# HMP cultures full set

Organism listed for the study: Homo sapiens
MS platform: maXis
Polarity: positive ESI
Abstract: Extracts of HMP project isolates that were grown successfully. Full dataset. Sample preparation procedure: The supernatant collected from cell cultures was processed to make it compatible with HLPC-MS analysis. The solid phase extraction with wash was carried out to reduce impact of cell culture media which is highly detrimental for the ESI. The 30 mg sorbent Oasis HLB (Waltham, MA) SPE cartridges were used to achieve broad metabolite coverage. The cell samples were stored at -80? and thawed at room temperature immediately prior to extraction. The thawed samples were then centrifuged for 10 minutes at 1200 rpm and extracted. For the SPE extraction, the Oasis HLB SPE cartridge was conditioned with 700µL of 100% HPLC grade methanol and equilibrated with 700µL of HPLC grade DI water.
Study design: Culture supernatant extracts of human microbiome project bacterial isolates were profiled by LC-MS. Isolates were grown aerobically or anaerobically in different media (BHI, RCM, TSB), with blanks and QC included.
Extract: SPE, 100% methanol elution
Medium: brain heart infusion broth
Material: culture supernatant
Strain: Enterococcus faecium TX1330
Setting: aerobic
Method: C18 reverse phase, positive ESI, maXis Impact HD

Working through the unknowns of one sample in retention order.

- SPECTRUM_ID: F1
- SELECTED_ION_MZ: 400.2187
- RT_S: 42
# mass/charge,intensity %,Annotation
84.080,11.5,C5H10N+
86.096,10.8,C5H12N+
115.088,3.8,
127.087,26.3,C6H11N2O+
129.101,23.7,
155.081,20.3,C7H11N2O2+
156.085,5.0,
157.098,9.9,C7H13N2O2+
169.098,6.5,C8H13N2O2+
173.089,4.7,
187.107,58.3,C8H15N2O3+
188.111,4.4,
244.129,100.0,C10H18N3O4+
245.132,10.0,
330.201,3.7,
382.209,15.4,C17H28N5O5+ (H2O lost)
383.210,4.4,
400.220,13.0,precursor
//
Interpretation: Ion C17H30N5O6+, likely [M+H]+ of C17H29N5O6; structure open. Likely class: Polypeptides.

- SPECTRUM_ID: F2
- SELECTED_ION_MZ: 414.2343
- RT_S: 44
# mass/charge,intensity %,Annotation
84.044,7.9,C4H6NO+
86.096,22.4,C5H12N+
102.053,6.3,
127.086,17.4,C6H11N2O+
130.049,15.3,C5H8NO3+
147.076,26.8,C5H11N2O3+
155.080,46.5,C7H11N2O2+
156.084,4.1,
173.091,7.2,C7H13N2O3+
240.172,8.7,
244.130,24.4,
260.159,19.6,C11H22N3O4+
268.165,39.8,C13H22N3O3+
269.171,6.4,
301.152,6.2,
317.185,6.9,
397.206,4.3,C18H29N4O6+ (NH3 lost)
414.234,100.0,precursor
//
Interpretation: Tentatively CC(C)CC(NC(=O)CNC(=O)C1CCCN1)C(=O)NC(CCC(N)=O)C(=O)O or a related isomer (C18H31N5O6, [M+H]+). Likely class: Polypeptides.
Chance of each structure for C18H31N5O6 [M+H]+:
  CC(C)CC(NC(=O)CNC(=O)C1CCCN1)C(=O)NC(CCC(N)=O)C(=O)O (0.23)
  CCC(C)C(NC(=O)CNC(=O)C1CCCN1)C(=O)NC(CCC(N)=O)C(=O)O (in silico) (0.04)
  something else (0.73)

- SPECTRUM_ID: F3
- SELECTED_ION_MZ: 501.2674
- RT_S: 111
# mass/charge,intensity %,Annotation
86.060,14.2,C4H8NO+
86.097,5.2,C5H12N+
129.101,20.3,
143.081,16.5,C6H11N2O2+
147.078,4.8,
157.098,4.5,
171.076,29.4,C7H11N2O3+
175.109,8.7,C7H15N2O3+
231.115,6.8,
242.150,6.8,C11H20N3O3+
244.129,17.5,C10H18N3O4+
270.145,14.0,C12H20N3O4+
302.172,22.1,
331.164,11.1,C18H23N2O4+
345.176,100.0,C14H25N4O6+
346.182,15.5,
426.235,5.9,C19H32N5O6+ (C2H5NO2 lost)
501.265,6.3,precursor
//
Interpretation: Tentative composition C21H37N6O8+.

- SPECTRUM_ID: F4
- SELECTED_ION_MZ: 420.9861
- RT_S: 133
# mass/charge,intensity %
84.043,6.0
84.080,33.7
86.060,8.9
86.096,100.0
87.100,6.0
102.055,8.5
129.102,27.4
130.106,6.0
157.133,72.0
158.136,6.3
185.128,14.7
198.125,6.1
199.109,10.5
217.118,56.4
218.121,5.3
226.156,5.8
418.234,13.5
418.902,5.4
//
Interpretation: Low-mass fragments fit 102.055 C4H8NO2+, 86.096 C5H12N+, 86.060 C4H8NO+, 84.080 C5H10N+. Often a marker: 86.096 (leucine or isoleucine immonium), 84.080 (lysine or pipecolate immonium); isomers are possible.

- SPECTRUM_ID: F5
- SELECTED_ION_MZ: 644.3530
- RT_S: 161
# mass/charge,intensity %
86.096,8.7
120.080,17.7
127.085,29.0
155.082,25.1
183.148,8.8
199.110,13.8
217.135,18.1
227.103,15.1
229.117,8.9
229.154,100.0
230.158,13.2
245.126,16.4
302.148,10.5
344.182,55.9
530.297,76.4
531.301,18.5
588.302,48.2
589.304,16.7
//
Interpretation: Low-mass fragments fit 120.080 C8H10N+, 86.096 C5H12N+. Often a marker: 120.080 (phenylalanine immonium); isomers are possible.

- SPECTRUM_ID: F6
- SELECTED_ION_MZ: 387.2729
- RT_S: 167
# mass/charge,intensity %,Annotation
86.094,5.7,
174.039,2.6,
178.121,13.8,
205.131,100.0,C10H18N2NaO+
206.133,6.0,
207.124,2.8,
215.141,4.7,
219.129,2.8,
231.121,2.8,
260.160,2.6,
300.105,3.1,
301.100,3.0,
308.124,3.3,
346.673,4.8,
368.167,4.4,
373.195,2.6,
382.227,2.7,
384.822,2.7,
//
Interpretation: The ion is C20H36N4NaO2+. This scan alone may not settle the call.

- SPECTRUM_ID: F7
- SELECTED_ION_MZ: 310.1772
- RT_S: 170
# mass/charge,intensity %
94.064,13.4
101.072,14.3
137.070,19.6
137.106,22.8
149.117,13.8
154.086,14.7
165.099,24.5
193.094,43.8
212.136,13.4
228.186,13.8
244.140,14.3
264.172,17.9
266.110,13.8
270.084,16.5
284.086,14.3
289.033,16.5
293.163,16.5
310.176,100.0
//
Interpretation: Tentative composition C15H24N3O4+. The call may need more than this one scan.
